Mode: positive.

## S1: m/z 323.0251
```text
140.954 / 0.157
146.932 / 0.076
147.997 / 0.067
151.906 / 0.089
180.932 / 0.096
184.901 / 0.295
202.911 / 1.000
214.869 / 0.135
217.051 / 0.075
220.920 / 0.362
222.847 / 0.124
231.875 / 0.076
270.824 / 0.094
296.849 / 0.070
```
Likely inorganic or metal-containing ion. RT 5.0 min.

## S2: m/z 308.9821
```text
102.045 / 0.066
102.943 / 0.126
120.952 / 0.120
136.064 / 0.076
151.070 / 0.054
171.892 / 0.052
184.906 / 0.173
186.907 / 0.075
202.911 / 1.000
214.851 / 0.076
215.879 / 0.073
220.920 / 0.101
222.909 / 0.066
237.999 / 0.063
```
Likely inorganic or metal-containing ion. RT 5.2 min.

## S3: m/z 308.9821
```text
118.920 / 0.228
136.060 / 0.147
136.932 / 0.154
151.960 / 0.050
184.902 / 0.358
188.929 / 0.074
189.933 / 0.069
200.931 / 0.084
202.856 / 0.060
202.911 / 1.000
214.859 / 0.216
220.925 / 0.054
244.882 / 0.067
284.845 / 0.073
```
Likely inorganic or metal-containing ion. RT 4.4 min.

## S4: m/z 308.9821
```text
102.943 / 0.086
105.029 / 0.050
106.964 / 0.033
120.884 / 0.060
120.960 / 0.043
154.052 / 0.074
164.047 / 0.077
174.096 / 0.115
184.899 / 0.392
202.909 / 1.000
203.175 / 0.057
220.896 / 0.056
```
Likely inorganic or metal-containing ion. RT 3.8 min.

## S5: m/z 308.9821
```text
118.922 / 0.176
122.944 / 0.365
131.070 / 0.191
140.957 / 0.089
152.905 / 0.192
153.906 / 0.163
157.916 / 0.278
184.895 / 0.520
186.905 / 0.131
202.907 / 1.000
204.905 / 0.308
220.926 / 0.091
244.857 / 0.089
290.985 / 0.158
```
Likely inorganic or metal-containing ion. RT 4.9 min.

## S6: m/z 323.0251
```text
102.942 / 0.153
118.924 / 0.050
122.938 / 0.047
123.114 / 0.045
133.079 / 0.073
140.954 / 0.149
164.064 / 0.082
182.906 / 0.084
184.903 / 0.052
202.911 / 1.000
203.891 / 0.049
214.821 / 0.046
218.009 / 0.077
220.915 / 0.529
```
Likely inorganic or metal-containing ion. RT 4.3 min.

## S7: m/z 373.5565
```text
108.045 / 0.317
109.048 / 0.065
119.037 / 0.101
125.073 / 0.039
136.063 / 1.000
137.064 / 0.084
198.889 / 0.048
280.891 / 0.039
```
Fragments with one fitting formula: 136.063 C5H6N5+, 108.045 C6H6NO+. Commonly read as 136.063 (protonated adenine), though other structures fit. RT 3.7 min.

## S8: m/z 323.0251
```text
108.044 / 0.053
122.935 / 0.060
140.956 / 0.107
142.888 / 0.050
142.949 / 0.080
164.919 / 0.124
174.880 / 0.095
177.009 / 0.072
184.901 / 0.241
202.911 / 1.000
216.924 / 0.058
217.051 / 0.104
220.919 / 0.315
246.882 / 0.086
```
Likely inorganic or metal-containing ion. RT 4.1 min.

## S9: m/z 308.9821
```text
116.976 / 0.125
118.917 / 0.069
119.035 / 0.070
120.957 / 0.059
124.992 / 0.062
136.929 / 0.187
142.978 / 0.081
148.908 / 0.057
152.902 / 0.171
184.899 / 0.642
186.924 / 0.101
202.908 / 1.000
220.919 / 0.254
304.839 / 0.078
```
Likely inorganic or metal-containing ion. RT 4.0 min.

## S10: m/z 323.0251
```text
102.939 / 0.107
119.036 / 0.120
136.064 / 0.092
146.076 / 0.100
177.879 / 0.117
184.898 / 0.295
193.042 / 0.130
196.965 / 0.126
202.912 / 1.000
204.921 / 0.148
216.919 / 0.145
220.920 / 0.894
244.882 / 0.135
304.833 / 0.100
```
Likely inorganic or metal-containing ion. RT 4.9 min.

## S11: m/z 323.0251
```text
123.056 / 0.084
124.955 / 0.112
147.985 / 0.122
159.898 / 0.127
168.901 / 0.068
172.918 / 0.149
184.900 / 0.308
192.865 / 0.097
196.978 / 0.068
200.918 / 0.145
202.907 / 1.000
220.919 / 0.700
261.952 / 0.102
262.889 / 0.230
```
Likely inorganic or metal-containing ion. RT 5.2 min.

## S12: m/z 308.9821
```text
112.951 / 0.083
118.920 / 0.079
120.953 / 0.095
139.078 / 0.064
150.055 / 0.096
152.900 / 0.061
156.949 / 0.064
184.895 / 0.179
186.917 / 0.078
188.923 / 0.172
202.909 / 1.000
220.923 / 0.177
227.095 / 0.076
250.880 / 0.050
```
Likely inorganic or metal-containing ion. RT 4.5 min.

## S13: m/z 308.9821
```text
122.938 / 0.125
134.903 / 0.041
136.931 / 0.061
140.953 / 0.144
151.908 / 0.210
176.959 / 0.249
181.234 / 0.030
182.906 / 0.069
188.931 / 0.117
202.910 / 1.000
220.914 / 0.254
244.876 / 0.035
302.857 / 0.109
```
Likely inorganic or metal-containing ion. RT 4.8 min.

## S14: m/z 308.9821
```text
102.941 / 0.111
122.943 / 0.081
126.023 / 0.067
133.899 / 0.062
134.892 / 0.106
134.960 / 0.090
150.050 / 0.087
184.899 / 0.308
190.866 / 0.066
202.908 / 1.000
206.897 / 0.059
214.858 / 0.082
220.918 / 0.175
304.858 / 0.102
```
Likely inorganic or metal-containing ion. RT 3.9 min.

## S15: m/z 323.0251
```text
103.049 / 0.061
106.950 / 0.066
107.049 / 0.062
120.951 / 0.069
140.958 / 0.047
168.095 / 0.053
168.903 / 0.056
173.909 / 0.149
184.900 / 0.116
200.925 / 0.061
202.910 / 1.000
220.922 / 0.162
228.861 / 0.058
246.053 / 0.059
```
Likely inorganic or metal-containing ion. RT 3.9 min.

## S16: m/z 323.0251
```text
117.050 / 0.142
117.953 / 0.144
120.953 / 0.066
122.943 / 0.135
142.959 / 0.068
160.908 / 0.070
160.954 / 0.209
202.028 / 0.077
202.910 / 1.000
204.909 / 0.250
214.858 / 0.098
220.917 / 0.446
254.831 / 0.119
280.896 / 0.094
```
Likely inorganic or metal-containing ion. RT 4.2 min.

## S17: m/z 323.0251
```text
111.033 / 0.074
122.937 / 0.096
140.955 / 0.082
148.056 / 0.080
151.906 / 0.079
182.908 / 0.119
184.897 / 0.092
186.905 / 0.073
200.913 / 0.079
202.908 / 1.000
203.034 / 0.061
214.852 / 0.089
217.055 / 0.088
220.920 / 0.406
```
Likely inorganic or metal-containing ion. RT 3.6 min.

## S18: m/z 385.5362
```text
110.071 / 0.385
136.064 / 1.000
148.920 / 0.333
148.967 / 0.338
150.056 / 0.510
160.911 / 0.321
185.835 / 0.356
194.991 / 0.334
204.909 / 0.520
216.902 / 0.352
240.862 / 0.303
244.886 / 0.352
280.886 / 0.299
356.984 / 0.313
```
Likely inorganic or metal-containing ion. RT 4.3 min.

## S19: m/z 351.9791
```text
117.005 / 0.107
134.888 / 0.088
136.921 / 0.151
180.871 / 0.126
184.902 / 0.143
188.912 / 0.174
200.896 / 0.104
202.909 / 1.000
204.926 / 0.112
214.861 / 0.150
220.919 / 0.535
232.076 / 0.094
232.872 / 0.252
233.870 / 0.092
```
Likely inorganic or metal-containing ion. RT 4.7 min.

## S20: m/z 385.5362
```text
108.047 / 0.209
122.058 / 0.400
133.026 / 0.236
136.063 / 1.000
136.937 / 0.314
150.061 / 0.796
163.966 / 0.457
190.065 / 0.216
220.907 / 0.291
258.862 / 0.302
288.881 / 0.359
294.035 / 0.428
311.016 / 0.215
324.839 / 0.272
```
Fragments with one fitting formula: 136.063 C5H6N5+. Commonly read as 136.063 (protonated adenine), though other structures fit. RT 3.7 min.

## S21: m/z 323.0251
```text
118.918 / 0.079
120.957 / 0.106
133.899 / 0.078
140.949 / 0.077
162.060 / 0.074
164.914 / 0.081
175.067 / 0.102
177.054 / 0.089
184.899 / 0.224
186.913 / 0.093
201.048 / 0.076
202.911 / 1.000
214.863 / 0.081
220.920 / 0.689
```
Likely inorganic or metal-containing ion. RT 3.7 min.

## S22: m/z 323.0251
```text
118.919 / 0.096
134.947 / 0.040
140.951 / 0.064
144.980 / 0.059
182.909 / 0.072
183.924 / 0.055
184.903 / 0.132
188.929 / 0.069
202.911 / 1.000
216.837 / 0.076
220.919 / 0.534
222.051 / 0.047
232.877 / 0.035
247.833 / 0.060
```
Likely inorganic or metal-containing ion. RT 4.0 min.

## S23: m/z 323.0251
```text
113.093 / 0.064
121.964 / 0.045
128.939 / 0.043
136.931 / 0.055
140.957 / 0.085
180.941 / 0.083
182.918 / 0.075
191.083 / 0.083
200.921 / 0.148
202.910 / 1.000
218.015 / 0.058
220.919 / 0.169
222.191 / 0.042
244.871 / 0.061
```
Likely inorganic or metal-containing ion. RT 5.1 min.

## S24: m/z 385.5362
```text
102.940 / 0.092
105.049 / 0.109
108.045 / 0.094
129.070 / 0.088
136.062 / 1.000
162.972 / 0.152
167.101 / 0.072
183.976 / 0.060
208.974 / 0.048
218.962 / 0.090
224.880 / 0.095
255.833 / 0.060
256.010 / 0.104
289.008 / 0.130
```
Fragments with one fitting formula: 136.062 C5H6N5+, 129.070 C10H9+, 108.045 C6H6NO+. Commonly read as 136.062 (protonated adenine), though other structures fit. RT 4.4 min.

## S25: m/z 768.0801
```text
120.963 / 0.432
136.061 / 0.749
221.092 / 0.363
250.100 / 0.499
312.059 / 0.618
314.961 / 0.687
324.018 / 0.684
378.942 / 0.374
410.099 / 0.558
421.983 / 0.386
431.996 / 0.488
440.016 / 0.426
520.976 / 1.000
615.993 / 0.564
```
No annotation. RT 3.9 min.

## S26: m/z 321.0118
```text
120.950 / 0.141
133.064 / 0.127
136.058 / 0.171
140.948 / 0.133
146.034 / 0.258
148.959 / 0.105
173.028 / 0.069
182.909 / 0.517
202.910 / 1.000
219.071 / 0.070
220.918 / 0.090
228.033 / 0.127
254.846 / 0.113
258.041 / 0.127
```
Likely inorganic or metal-containing ion. RT 4.7 min.

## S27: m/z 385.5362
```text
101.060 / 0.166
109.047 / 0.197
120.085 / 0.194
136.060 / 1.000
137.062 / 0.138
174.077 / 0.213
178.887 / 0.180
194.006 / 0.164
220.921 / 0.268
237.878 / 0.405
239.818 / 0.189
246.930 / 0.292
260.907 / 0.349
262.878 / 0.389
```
Fragments with one fitting formula: 174.077 C7H12NO4+, 101.060 C5H9O2+. RT 3.8 min.

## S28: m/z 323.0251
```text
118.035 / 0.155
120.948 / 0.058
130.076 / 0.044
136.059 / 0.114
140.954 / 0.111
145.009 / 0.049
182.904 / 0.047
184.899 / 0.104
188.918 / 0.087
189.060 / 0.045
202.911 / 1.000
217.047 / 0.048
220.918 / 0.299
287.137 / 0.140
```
Likely inorganic or metal-containing ion. RT 4.4 min.

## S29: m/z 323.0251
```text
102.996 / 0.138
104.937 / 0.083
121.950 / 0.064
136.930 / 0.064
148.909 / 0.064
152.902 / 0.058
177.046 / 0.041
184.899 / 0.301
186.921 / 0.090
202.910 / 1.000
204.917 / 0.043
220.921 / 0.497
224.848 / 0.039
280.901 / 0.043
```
Likely inorganic or metal-containing ion. RT 4.5 min.

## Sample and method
Listed for the study as a whole: Human, Rat, Mouse, Monkey
Acquired on: 6530 QTOF/MS
Material: liver microsomes
Time: 4 h
Data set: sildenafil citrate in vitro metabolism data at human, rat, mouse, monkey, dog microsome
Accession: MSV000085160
